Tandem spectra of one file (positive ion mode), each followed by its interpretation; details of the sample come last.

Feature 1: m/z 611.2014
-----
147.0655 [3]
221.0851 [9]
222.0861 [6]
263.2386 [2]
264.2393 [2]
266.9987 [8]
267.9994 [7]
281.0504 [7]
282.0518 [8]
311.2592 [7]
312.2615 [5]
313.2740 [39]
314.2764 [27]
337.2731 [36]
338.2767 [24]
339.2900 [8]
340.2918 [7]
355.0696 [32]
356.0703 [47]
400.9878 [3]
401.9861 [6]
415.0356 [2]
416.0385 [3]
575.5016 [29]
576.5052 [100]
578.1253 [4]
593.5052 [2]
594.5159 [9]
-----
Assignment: Reads as siloxane background ion. A better scan would help confirm this. (p = 0.92). Retention time: 453 s.

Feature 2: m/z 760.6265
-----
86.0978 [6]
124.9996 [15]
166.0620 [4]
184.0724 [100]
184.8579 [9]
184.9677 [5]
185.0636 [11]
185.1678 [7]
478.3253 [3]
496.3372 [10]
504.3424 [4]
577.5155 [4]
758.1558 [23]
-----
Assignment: C42H87N3O6P+; most likely C42H83N2O6P as [M+NH4]+. No structure assigned. (p = 0.82). Retention time: 402 s.
Annotated peaks: 504.3424 C26H51NO6P+; 124.9996 C2H6O4P+

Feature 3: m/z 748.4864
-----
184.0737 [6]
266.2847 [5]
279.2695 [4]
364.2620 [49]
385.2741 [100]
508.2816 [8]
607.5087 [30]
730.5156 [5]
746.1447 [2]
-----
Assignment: Ion formula probably C42H71NO8P+. (p = 0.75). Retention time: 394 s.
Annotated peaks: 607.5087 C41H67O3+; 508.2816 C27H43NO6P+; 279.2695 C19H35O+; 266.2847 C18H36N+; 184.0737 C5H15NO4P+

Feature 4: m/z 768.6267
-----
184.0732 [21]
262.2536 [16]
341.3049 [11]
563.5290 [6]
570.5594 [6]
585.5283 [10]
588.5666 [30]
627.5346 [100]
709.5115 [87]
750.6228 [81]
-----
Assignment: Losses from the precursor: H2O to 750.6228, C6H12O6 to 588.5666. No confident formula. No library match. Retention time: 433 s.

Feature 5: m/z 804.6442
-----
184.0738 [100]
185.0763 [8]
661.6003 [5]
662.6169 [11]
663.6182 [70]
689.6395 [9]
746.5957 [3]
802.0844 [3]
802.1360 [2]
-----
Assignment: Ion formula probably C45H91NO8P+. Likely class: Glycerophospholipids. A better scan would help confirm this. (p = 0.77). Retention time: 501 s.
Annotated peaks: 184.0738 C5H15NO4P+

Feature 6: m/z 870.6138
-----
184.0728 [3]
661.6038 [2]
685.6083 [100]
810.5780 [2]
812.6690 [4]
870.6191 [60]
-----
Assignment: Ion formula probably C48H89NO10P+. (p = 0.73). Retention time: 446 s.

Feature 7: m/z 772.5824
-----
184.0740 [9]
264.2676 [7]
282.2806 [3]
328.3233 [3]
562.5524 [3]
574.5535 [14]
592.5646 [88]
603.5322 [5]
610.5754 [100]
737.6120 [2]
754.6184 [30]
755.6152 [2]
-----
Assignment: Ion formula probably C43H83NO8P+. Retention time: 414 s.
Annotated peaks: 610.5754 C38H76NO4+; 603.5322 C39H71O4+; 592.5646 C38H74NO3+; 574.5535 C38H72NO2+; 264.2676 C18H34N+; 184.0740 C5H15NO4P+

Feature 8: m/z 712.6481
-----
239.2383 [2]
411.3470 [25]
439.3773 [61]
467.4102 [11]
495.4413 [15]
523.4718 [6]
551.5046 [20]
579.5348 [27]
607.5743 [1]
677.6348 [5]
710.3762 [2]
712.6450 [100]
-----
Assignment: Ion formula probably C43H86NO6+. Retention time: 570 s.
Annotated peaks: 712.6450 C43H86NO6+ precursor; 579.5348 C37H71O4+; 551.5046 C35H67O4+; 523.4718 C33H63O4+; 495.4413 C31H59O4+; 467.4102 C29H55O4+; 439.3773 C27H51O4+; 411.3470 C25H47O4+

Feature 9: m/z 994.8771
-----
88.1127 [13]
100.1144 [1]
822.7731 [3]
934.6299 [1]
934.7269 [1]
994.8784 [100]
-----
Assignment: Ion formula probably C64H116NO6+. (p = 0.89). Retention time: 620 s.
Annotated peaks: 994.8784 C64H116NO6+ precursor; 822.7731 C55H100NO3+

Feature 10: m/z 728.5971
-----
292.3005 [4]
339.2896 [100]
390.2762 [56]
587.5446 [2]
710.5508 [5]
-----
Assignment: Formula candidates: C42H83NO6P+, score 0.26; C42H82NO8+, score 0.16. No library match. Retention time: 646 s.

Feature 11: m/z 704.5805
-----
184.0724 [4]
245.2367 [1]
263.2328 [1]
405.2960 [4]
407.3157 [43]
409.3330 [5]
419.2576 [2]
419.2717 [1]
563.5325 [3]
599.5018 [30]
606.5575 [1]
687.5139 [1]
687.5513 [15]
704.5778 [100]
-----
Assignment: C43H78NO6+; most likely C43H74O6 as [M+NH4]+. No structure assigned. Likely class: Glycerolipids. (p = 0.96). Retention time: 489 s.
Annotated peaks: 704.5778 C43H78NO6+ precursor; 599.5018 C39H67O4+; 409.3330 C25H45O4+; 407.3157 C25H43O4+; 184.0724 C9H12O4+•

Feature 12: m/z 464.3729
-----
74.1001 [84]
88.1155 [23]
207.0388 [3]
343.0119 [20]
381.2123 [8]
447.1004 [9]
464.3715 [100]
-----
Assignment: Ion formula probably C28H50NO4+. A better scan would help confirm this. Retention time: 590 s.

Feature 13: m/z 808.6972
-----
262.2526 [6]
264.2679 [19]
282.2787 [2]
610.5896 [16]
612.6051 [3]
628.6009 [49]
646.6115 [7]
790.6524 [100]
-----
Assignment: Ion formula probably C49H94NO7+. Retention time: 443 s.

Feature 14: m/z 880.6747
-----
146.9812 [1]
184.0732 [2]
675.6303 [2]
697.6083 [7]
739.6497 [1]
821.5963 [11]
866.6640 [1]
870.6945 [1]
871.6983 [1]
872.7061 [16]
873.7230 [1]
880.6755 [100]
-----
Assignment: Ion formula C49H96NNaO8P+; adduct and structure open. Retention time: 543 s.

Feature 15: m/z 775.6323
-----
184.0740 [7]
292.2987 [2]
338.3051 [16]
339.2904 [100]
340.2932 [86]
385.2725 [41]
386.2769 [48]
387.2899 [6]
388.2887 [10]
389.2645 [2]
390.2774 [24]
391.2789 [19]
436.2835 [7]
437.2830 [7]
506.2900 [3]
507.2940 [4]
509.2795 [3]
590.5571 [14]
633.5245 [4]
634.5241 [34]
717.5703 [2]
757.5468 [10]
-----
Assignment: Likely the lipid PE O-38:2 (C43H84NO7P, [M+NH4]+). (p = 0.80). Retention time: 390 s.
Annotated peaks: 436.2835 C21H43NO6P+; 387.2899 C25H39O3+; 338.3051 C21H40NO2+; 184.0740 C5H15NO4P+

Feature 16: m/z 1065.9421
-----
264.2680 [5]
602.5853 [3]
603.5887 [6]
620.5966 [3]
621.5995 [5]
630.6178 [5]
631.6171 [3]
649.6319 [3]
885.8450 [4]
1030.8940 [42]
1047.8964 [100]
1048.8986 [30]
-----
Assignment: Ion formula probably C64H125N2O9+. Another ion of the same compound would help confirm this. Retention time: 589 s.

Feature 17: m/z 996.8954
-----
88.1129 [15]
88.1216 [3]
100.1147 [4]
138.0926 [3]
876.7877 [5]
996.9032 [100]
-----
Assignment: Ion formula probably C64H118NO6+. (p = 0.84). Retention time: 633 s.

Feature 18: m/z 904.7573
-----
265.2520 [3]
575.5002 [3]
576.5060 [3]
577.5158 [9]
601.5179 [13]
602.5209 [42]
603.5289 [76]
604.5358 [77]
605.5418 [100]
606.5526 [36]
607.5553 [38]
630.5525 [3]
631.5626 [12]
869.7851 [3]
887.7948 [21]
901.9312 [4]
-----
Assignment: Ion formula probably C53H103NNaO8+. Another ion of the same compound would help confirm this. (p = 0.53). Retention time: 639 s.
Annotated peaks: 605.5418 C38H71NO4+•; 603.5289 C37H72NaO4+; 601.5179 C37H70NaO4+

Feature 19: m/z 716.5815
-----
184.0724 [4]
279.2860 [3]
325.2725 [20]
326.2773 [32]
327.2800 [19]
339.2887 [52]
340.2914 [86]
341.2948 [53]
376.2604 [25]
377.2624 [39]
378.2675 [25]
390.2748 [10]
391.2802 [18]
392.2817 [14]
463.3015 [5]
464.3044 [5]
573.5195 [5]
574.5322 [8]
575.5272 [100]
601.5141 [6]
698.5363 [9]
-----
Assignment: Ion formula probably C44H78NO6+. This spectrum alone may not be enough to confirm it. (p = 0.51). Retention time: 420 s.
Annotated peaks: 575.5272 C34H71O6+; 464.3044 C26H42NO6+; 392.2817 C23H38NO4+; 376.2604 C23H36O4+•; 339.2887 C21H39O3+; 325.2725 C20H37O3+

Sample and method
Run type: pooled QC
Project: Metabolomics Workbench ST000672 - GNPS - Diabetic Microvascular Plasma/Tissue Comparison (part II)
